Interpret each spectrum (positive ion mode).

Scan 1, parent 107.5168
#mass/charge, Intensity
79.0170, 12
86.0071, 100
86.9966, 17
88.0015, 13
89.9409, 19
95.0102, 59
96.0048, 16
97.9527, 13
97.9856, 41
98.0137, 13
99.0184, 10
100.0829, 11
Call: Formula: undetermined. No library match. Retention 14.9 min.

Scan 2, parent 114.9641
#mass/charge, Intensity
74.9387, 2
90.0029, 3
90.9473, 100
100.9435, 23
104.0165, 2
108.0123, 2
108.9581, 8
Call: Reads as inorganic or metal-containing ion. Retention 15.0 min.

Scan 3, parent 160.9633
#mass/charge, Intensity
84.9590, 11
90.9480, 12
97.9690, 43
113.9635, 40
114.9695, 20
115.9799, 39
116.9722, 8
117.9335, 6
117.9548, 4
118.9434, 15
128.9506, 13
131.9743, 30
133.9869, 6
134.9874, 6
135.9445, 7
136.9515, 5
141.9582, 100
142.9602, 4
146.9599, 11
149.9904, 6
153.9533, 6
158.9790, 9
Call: Reads as inorganic or metal-containing ion. Retention 15.0 min.

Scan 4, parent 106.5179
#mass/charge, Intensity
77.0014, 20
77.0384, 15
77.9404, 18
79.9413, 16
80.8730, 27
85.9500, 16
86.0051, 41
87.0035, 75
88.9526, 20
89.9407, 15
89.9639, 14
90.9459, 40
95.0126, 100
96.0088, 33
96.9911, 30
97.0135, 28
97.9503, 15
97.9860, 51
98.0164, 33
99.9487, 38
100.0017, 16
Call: Formula: undetermined. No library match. Retention 15.0 min.

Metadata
Organism: Mus musculus
Mass spectrometer: maXis
This injection: health: autism spectrum disorder model
Title: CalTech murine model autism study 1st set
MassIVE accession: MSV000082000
